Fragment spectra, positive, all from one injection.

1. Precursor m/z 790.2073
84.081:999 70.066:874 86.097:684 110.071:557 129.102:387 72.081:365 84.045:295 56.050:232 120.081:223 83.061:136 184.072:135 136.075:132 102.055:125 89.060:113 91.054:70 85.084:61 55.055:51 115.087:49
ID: Fragments with one fitting formula: 120.081 C8H10N+, 110.071 C5H8N3+, 102.055 C4H8NO2+, 91.054 C7H7+, 89.060 C4H9O2+, 86.097 C5H12N+, 84.081 C5H10N+, 84.045 C4H6NO+, 83.061 C4H7N2+, 72.081 C4H10N+, 70.066 C4H8N+, 56.050 C3H6N+, 55.055 C4H7+. Formula: undetermined. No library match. Observed at 6.1 min.

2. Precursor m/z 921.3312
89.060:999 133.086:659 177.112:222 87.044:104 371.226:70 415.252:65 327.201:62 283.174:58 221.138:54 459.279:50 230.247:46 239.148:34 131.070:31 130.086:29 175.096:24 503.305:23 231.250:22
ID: Fragments with one fitting formula: 89.060 C4H9O2+, 87.044 C4H7O2+. Formula: undetermined. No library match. Observed at 2.7 min.

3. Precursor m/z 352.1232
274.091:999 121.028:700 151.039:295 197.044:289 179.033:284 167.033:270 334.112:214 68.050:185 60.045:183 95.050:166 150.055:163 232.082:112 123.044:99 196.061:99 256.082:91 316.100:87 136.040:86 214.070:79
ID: C13H22NO10+; most likely C13H21NO10 as [M+H]+. No structure assigned. Class: Organooxygen compounds. Observed at 1.9 min.
Peaks: m/z 334.112 C13H20NO9+; m/z 256.082 C11H14NO6+; m/z 232.082 C9H14NO6+; m/z 179.033 C9H7O4+; m/z 167.033 C8H7O4+; m/z 151.039 C8H7O3+; m/z 150.055 C8H8NO2+; m/z 136.040 C7H6NO2+; m/z 123.044 C7H7O2+; m/z 121.028 C7H5O2+; m/z 95.050 C6H7O+; m/z 68.050 C4H6N+; m/z 60.045 C2H6NO+
Ranked candidates for C13H21NO10 [M+H]+: N-Acetyl-9-O-acetylneuraminic acid, CC(=O)NC1C(O)CC(O)(C(=O)O)OC1C(O)C(O)COC(C)=O, p=0.28; CC(=O)NC1C(OC(C)=O)CC(O)(C(=O)O)OC1C(O)C(O)CO, p=0.12; 7-O-Acetyl-N-acetylneuraminic acid, CC(=O)NC1C(O)CC(O)(C(=O)O)OC1C(OC(C)=O)C(O)CO, p=0.07; CC(=O)NC1C(O)CC(OC(C)=O)(C(=O)O)OC1C(O)C(O)CO, p=0.04; CC(=O)N(C(C)=O)C1C(O)CC(O)(C(=O)O)OC1C(O)C(O)CO, p=0.03; other, p=0.46

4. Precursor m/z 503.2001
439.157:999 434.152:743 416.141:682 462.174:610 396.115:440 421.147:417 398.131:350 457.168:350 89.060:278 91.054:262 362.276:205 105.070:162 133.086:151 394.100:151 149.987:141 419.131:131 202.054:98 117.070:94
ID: Fragments with one fitting formula: 117.070 C9H9+, 105.070 C8H9+, 91.054 C7H7+, 89.060 C4H9O2+. Formula: undetermined. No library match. Observed at 5.6 min.

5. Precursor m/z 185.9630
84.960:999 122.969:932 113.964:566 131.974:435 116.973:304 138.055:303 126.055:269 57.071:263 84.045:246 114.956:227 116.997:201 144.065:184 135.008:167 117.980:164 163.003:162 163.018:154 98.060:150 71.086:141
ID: Formula: undetermined. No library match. Observed at 6.4 min.

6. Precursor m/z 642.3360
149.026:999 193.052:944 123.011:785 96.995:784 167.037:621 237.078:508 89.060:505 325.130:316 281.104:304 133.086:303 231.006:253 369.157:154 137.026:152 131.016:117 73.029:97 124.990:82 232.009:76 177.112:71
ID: Fragments with one fitting formula: 89.060 C4H9O2+, 73.029 C3H5O2+. Formula: undetermined. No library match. Observed at 2.2 min.

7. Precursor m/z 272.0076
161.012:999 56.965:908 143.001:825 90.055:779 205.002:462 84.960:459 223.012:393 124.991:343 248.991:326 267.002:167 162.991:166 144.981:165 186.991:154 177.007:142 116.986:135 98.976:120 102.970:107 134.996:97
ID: Reads as calcium adduct ion (CaC8H10NO7+). Observed at 0.5 min.

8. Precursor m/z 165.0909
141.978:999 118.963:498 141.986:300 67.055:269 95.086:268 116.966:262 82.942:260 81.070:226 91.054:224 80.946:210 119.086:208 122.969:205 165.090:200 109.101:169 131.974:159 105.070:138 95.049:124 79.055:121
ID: Composition C10H13O2+; not identified further. Much of the strong signal is not assigned to this ion. Observed at 0.2 min.

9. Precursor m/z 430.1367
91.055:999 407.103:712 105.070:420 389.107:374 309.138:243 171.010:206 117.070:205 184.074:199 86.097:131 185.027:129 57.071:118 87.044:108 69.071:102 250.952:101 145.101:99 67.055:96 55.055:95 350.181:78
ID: Fragments with one fitting formula: 145.101 C11H13+, 117.070 C9H9+, 105.070 C8H9+, 91.055 C7H7+, 87.044 C4H7O2+, 86.097 C5H12N+, 69.071 C5H9+, 67.055 C5H7+, 57.071 C4H9+, 55.055 C4H7+. Formula: undetermined. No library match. Observed at 5.8 min.

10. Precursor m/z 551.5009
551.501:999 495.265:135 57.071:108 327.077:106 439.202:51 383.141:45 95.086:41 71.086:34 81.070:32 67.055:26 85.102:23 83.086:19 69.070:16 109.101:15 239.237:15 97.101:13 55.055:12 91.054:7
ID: Best ion formula, uncertain: C33H68NaO4+. This ion alone may not settle the call. Observed at 5.5 min.

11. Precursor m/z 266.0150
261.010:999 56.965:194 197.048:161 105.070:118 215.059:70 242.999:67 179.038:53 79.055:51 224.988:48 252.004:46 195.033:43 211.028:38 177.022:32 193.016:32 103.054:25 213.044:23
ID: Reads as calcium adduct ion (CaC10H12NO3S+). Observed at 1.5 min.

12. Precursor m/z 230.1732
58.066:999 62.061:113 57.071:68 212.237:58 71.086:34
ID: Fragments with one fitting formula: 62.061 C2H8NO+. Formula: undetermined. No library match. Observed at 2.6 min.

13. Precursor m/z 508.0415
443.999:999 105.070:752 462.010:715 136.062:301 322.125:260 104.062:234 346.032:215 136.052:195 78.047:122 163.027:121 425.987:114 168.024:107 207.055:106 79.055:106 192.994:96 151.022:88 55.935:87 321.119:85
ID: Fragments with one fitting formula: 105.070 C8H9+, 79.055 C6H7+. Formula: undetermined. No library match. Observed at 2.0 min.

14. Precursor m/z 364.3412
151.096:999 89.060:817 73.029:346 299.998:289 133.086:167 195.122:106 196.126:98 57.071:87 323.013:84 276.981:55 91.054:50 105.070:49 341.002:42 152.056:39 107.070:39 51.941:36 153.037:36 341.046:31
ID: [M+NH4]+ of C20H42O4; a weak lead is 2-[2-(2-tetradecoxyethoxy)ethoxy]ethanol, CCCCCCCCCCCCCCOCCOCCOCCO or something close to it. Class: Organooxygen compounds. Observed at 5.9 min.
Peaks: m/z 151.096 C6H15O4+; m/z 105.070 C8H9+; m/z 91.054 C7H7+; m/z 73.029 C3H5O2+; m/z 57.071 C4H9+
Ranked candidates for C20H42O4 [M+NH4]+: 2-[2-(2-tetradecoxyethoxy)ethoxy]ethanol, CCCCCCCCCCCCCCOCCOCCOCCO, p=0.50; other, p=0.50

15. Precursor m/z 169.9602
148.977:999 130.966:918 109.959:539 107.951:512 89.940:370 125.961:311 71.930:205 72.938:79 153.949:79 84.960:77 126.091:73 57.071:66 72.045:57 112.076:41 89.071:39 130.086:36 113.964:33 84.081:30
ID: Reads as inorganic or metal-containing ion. Observed at 1.1 min.

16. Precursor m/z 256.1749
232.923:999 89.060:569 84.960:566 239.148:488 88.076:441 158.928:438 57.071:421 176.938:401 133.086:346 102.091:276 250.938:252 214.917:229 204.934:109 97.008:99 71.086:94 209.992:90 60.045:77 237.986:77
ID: Composition C10H26NO6+; not identified further. Observed at 6.2 min.

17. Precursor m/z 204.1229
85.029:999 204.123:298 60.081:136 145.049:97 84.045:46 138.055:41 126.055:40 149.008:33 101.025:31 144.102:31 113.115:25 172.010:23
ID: [M]+ of C9H18NO4; a weak lead is Acetylcarnitine, CC(=O)OC(CC(=O)O)C[N+](C)(C)C or something close to it. Observed at 0.5 min.
Peaks: m/z 204.123 precursor; m/z 145.049 C6H9O4+; m/z 138.055 C7H8NO2+; m/z 85.029 C4H5O2+; m/z 84.045 C4H6NO+; m/z 60.081 C3H10N+
Ranked candidates for C9H18NO4 [M+H]+: Acetylcarnitine, CC(=O)OC(CC(=O)O)C[N+](C)(C)C, p=0.30; other, p=0.70

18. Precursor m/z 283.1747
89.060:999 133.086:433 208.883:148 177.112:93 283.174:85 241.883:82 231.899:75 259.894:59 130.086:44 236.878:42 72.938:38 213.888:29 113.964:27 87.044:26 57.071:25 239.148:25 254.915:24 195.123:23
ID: [M+H]+ of C12H26O7, probably Hexaethylene glycol, OCCOCCOCCOCCOCCOCCO. Class: Organooxygen compounds. A better scan would help confirm this. Observed at 5.7 min.
Peaks: m/z 283.174 precursor; m/z 89.060 C4H9O2+ (*CCOCCO)
Ranked candidates for C12H26O7 [M+H]+: Hexaethylene glycol, OCCOCCOCCOCCOCCOCCO, p=0.89; other, p=0.11

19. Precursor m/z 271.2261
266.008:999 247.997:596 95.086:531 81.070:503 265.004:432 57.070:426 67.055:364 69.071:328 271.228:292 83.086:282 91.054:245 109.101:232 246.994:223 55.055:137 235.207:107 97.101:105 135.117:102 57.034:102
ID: Best ion formula, uncertain: C16H31O3+. Observed at 1.0 min.
Peaks: m/z 271.228 precursor; m/z 235.207 C16H27O+; m/z 135.117 C10H15+; m/z 109.101 C8H13+; m/z 97.101 C7H13+; m/z 95.086 C7H11+; m/z 91.054 C7H7+; m/z 83.086 C6H11+; m/z 81.070 C6H9+; m/z 69.071 C5H9+; m/z 67.055 C5H7+; m/z 57.070 C4H9+; m/z 57.034 C3H5O+; m/z 55.055 C4H7+

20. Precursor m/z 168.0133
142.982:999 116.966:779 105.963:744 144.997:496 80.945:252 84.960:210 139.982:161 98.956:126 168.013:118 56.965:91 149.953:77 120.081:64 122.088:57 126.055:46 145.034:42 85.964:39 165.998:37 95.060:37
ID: Reads as inorganic or metal-containing ion. Observed at 0.6 min.

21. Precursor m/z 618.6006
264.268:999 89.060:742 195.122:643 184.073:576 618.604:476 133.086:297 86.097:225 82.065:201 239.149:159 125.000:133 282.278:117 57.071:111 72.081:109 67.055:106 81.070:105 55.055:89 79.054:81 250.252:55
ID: Fragments with one fitting formula: 89.060 C4H9O2+, 86.097 C5H12N+, 82.065 C5H8N+, 81.070 C6H9+, 79.054 C6H7+, 72.081 C4H10N+, 67.055 C5H7+, 57.071 C4H9+, 55.055 C4H7+. Formula: undetermined. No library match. Observed at 5.5 min.

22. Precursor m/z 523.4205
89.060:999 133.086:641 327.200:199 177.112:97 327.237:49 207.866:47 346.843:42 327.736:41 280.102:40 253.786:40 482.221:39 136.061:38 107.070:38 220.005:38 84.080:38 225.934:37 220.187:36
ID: C28H59O8+; most likely C28H58O8 as [M+H]+. No structure assigned. A better scan would help confirm this. Observed at 0.8 min.
Ranked candidates for C28H58O8 [M+H]+: CCCCCCCCCCCCCCOCCOCCOCCOCCOCCOCCOCCO, p=0.32; CCCCCCCCCCCCC(C)OCCOCCOCCOCCOCCOCCOCCO (in silico), p=0.03; other, p=0.65

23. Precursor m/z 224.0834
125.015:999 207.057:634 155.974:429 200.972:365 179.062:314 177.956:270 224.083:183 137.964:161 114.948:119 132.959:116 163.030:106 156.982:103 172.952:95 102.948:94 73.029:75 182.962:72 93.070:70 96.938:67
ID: Best ion formula, uncertain: C12H15ClNO+. The call may need more than this one scan. Observed at 0.9 min.
Peaks: m/z 224.083 precursor; m/z 207.057 C12H12ClO+; m/z 179.062 C11H12Cl+; m/z 163.030 C10H8Cl+; m/z 125.015 C7H6Cl+; m/z 93.070 C7H9+

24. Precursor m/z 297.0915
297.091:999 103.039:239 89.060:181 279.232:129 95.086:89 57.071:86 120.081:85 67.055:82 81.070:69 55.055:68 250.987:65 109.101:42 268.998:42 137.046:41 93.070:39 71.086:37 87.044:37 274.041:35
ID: Fragments with one fitting formula: 137.046 C5H5N4O+, 120.081 C8H10N+, 109.101 C8H13+, 103.039 C4H7O3+, 95.086 C7H11+, 93.070 C7H9+, 89.060 C4H9O2+, 87.044 C4H7O2+, 81.070 C6H9+, 71.086 C5H11+, 67.055 C5H7+, 57.071 C4H9+, 55.055 C4H7+. Formula: undetermined. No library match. Observed at 1.2 min.

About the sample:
Instrument: q-exactive plus
Run details: run type: pooled QC
Data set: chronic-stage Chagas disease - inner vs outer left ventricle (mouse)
